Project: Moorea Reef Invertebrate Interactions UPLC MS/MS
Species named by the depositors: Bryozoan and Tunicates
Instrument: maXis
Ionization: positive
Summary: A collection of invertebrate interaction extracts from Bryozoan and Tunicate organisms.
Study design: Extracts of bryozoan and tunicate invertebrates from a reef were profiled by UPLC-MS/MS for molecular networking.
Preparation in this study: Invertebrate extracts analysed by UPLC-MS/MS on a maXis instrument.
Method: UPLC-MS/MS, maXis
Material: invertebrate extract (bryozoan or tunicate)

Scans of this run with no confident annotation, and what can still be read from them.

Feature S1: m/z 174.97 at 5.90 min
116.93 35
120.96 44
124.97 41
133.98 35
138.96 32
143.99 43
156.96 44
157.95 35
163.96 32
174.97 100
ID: Reads as inorganic or metal-containing ion.

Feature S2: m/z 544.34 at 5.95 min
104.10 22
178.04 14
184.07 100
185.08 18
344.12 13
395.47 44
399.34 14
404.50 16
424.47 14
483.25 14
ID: Composition C28H51NO7P+; not identified further. This scan alone may not settle the call.

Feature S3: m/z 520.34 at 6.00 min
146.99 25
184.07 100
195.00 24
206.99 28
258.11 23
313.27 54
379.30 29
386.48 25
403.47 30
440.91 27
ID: Tentative composition C26H51NO7P+.

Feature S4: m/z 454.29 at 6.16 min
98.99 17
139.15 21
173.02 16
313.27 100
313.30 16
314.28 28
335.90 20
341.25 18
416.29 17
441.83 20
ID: Tentative composition C21H45NO7P+.

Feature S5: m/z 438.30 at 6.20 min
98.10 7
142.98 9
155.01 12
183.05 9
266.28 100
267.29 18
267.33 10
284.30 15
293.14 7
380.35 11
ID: Tentative composition C21H45NO6P+.

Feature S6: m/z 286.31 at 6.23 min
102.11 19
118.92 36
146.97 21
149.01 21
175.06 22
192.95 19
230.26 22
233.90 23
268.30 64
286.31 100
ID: Tentative composition C18H40NO+.

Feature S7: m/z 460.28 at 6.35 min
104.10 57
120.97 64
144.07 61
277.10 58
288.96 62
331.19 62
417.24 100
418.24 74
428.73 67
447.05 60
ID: Tentative composition C21H44NNaO6P+. This scan alone may not settle the call.

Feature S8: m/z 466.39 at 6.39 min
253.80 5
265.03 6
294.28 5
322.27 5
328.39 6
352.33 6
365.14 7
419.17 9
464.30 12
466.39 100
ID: Composition C26H53NNaO4+; not identified further. Another ion of the same compound would help confirm this.

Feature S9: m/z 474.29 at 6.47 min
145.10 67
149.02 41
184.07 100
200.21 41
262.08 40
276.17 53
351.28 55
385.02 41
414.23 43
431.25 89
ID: Tentative composition C22H46NNaO6P+. This scan alone may not settle the call.

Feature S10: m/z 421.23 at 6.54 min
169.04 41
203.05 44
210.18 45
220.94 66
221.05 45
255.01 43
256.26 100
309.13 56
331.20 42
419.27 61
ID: Tentative composition C18H39NaO7P+. This scan alone may not settle the call.

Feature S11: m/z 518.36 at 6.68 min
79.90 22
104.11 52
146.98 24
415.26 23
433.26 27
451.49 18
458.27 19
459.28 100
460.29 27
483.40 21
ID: Tentative composition C25H54NNaO6P+. This scan alone may not settle the call.

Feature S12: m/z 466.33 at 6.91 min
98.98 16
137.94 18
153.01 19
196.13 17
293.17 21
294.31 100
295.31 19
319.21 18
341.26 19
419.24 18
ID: Tentative composition C23H49NO6P+. This scan alone may not settle the call.

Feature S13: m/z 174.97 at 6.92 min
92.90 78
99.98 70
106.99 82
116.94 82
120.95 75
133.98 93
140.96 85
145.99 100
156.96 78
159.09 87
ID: Reads as inorganic or metal-containing ion.

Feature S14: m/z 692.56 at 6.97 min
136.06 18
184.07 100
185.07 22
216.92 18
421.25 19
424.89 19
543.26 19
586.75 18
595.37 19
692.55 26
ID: Tentative composition C38H79NO7P+. This scan alone may not settle the call.

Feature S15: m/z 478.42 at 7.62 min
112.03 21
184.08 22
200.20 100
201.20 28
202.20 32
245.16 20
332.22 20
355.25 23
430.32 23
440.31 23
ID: Tentative composition C28H57NNaO3+. Another ion of the same compound would help confirm this.

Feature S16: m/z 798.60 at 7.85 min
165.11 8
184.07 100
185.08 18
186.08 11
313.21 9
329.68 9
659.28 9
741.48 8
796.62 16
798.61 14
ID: Tentative composition C45H85NO8P+.

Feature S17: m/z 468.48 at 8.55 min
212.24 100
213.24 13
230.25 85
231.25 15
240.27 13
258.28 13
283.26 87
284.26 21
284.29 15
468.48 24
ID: Likely formula C30H61NO2 ([M+H]+, ion C30H62NO2+). Likely class: Fatty Acyls. This scan alone may not settle the call.

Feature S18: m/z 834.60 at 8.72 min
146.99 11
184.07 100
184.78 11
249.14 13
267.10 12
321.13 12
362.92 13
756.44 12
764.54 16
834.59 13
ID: Tentatively the lipid PC 40:6 (C48H84NO8P, [M+H]+).

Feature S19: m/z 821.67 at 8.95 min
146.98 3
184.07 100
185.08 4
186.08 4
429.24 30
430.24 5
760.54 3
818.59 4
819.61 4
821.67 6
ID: Tentative composition C45H94N2O8P+.

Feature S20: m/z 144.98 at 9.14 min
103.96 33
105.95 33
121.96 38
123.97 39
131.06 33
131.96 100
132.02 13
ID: Likely iron adduct ion: FeC3H7NO2+.

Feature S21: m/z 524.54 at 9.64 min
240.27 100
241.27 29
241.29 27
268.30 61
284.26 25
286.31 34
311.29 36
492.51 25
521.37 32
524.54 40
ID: Tentative composition C34H70NO2+. This scan alone may not settle the call.

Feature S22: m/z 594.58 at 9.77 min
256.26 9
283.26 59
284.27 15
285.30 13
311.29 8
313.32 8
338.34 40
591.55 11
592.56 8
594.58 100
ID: Tentative composition C38H76NO3+.

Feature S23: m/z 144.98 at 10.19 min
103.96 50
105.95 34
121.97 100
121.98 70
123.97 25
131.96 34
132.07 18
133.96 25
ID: Reads as inorganic or metal-containing ion.

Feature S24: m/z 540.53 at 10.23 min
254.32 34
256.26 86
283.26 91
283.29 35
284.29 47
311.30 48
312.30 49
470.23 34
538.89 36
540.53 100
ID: Tentative composition C34H70NO3+.

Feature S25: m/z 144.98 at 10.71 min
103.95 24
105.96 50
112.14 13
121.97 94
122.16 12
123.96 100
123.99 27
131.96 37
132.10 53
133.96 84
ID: Reads as inorganic or metal-containing ion.

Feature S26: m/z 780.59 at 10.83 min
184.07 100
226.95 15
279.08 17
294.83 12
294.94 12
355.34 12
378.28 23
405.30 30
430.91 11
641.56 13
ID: Tentative composition C45H83NO7P+.

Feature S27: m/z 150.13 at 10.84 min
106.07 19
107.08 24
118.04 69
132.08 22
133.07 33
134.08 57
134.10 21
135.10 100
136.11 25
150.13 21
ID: Tentative composition C10H16N+.

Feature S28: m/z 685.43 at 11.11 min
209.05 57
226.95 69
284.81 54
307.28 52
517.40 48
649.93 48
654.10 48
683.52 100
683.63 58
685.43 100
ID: Tentative composition C42H63NaO4P+. Another ion of the same compound would help confirm this.

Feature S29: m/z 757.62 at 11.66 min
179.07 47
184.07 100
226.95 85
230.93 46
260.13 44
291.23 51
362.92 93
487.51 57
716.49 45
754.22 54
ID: Tentatively the lipid SM 38:2;O2 (C43H86N2O6P, [M]+).

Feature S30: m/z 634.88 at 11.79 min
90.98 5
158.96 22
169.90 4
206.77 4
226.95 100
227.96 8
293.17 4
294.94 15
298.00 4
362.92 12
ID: Reads as inorganic or metal-containing ion.

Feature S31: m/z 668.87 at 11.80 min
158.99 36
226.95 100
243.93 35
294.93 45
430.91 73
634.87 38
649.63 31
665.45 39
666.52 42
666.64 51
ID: Reads as inorganic or metal-containing ion.

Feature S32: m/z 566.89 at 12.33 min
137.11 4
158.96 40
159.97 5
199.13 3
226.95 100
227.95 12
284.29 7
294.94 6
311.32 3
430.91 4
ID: Likely salt cluster ion: C8O8F12Na5+.

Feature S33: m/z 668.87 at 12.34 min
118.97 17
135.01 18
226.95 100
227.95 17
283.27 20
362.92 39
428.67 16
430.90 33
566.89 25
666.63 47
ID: Reads as inorganic or metal-containing ion.

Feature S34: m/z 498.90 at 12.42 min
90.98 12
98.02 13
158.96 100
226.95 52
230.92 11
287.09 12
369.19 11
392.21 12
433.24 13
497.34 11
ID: Reads as inorganic or metal-containing ion. This scan alone may not settle the call.
